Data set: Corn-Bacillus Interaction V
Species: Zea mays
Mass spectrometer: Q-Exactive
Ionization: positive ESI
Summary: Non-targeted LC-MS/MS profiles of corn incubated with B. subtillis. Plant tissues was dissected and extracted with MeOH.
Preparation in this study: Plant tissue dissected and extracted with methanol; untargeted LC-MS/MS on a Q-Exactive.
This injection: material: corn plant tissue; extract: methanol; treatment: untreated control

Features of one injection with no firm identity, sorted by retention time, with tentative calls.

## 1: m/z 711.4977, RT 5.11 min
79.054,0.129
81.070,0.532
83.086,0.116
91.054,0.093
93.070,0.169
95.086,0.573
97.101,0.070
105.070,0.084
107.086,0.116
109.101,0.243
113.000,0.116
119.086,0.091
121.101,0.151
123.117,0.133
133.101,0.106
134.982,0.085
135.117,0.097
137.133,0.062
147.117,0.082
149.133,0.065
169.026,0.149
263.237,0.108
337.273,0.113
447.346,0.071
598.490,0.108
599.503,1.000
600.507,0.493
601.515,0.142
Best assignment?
Tentatively CCCCCC=CCC=CCCCCCCCC(=O)OCC(COP(=O)(O)OC)OC(=O)CCCCCCCC=CCC=CCCCCC or a related isomer (C40H71O8P, [M+H]+). Class: Glycerophospholipids.
Candidates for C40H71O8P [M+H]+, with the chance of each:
- CCCCCC=CCC=CCCCCCCCC(=O)OCC(COP(=O)(O)OC)OC(=O)CCCCCCCC=CCC=CCCCCC 0.56
- none of these 0.44
Peak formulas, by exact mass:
- m/z 599.503 C39H67O4+
- m/z 447.346 C28H47O4+
- m/z 337.273 C21H37O3+
- m/z 263.237 C18H31O+
- m/z 169.026 C4H10O5P+
- m/z 149.133 C11H17+
- m/z 147.117 C11H15+
- m/z 137.133 C10H17+
- m/z 135.117 C10H15+
- m/z 133.101 C10H13+
- m/z 123.117 C9H15+
- m/z 121.101 C9H13+
- m/z 119.086 C9H11+
- m/z 113.000 CH6O4P+
- m/z 109.101 C8H13+
- m/z 107.086 C8H11+
- m/z 105.070 C8H9+
- m/z 97.101 C7H13+
- m/z 95.086 C7H11+
- m/z 93.070 C7H9+
- m/z 91.054 C7H7+
- m/z 83.086 C6H11+
- m/z 81.070 C6H9+
- m/z 79.054 C6H7+

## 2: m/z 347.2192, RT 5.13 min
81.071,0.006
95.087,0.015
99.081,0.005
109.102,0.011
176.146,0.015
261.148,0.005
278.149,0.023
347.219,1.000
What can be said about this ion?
Likely formula C19H32O4 ([M+Na]+, ion C19H32NaO4+). This scan alone may not settle the call.
Peak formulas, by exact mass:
- m/z 347.219 C19H32NaO4+ precursor
- m/z 109.102 C8H13+
- m/z 99.081 C6H11O+
- m/z 95.087 C7H11+
- m/z 81.071 C6H9+

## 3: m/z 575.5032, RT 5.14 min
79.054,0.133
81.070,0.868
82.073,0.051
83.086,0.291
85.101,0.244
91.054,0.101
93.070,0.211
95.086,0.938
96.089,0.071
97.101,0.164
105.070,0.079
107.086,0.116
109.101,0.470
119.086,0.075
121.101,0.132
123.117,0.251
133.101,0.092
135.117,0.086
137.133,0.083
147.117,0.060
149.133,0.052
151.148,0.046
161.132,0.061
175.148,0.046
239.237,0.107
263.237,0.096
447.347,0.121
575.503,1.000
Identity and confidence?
Tentative composition C37H67O4+.
Peak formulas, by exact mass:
- m/z 575.503 C37H67O4+ precursor
- m/z 447.347 C28H47O4+
- m/z 263.237 C18H31O+
- m/z 239.237 C16H31O+
- m/z 175.148 C13H19+
- m/z 161.132 C12H17+
- m/z 151.148 C11H19+
- m/z 149.133 C11H17+
- m/z 147.117 C11H15+
- m/z 137.133 C10H17+
- m/z 135.117 C10H15+
- m/z 133.101 C10H13+
- m/z 123.117 C9H15+
- m/z 121.101 C9H13+
- m/z 119.086 C9H11+
- m/z 109.101 C8H13+
- m/z 107.086 C8H11+
- m/z 105.070 C8H9+
- m/z 97.101 C7H13+
- m/z 95.086 C7H11+
- m/z 93.070 C7H9+
- m/z 91.054 C7H7+
- m/z 85.101 C6H13+
- m/z 83.086 C6H11+
- m/z 81.070 C6H9+
- m/z 79.054 C6H7+
